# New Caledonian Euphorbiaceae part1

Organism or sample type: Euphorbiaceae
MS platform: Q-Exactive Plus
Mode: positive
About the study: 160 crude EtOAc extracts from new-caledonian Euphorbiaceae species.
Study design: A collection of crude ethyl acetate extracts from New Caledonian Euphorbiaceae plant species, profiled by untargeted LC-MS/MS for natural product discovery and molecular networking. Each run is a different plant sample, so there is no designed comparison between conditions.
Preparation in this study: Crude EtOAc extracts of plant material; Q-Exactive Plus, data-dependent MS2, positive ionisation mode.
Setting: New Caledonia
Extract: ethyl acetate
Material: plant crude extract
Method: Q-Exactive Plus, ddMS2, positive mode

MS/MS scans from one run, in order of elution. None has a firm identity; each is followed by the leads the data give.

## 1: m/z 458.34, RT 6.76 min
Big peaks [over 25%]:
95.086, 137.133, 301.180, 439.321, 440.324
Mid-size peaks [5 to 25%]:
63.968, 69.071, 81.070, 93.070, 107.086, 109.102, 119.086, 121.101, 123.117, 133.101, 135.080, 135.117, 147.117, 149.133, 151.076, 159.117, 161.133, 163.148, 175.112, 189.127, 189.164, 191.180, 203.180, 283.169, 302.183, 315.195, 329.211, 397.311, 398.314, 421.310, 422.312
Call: Low-mass fragments fit 163.148 C12H19+, 161.133 C12H17+, 159.117 C12H15+, 149.133 C11H17+, 137.133 C10H17+, 135.080 C9H11O+, 119.086 C9H11+, 109.102 C8H13+, 107.086 C8H11+, 95.086 C7H11+, 93.070 C7H9+, 81.070 C6H9+, 69.071 C5H9+.

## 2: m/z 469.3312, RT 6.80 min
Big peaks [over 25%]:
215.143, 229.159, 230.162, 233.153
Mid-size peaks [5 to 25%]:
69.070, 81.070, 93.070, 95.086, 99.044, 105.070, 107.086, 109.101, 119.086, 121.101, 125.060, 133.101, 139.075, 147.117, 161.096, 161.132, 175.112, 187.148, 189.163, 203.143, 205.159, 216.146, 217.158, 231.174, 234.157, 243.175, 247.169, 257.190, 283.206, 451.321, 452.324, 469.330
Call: Low-mass fragments fit 161.132 C12H17+, 125.060 C7H9O2+, 119.086 C9H11+, 109.101 C8H13+, 107.086 C8H11+, 105.070 C8H9+, 99.044 C5H7O2+, 95.086 C7H11+, 93.070 C7H9+, 81.070 C6H9+, 69.070 C5H9+.

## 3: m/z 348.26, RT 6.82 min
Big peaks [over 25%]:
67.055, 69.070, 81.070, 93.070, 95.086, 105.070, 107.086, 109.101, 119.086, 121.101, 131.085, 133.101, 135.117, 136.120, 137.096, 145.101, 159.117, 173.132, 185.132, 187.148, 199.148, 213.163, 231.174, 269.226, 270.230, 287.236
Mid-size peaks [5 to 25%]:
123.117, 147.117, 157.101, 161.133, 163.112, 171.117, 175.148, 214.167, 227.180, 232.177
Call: Best ion formula, uncertain: C22H35O3+. What was isolated is the M+1 isotope of that ion.
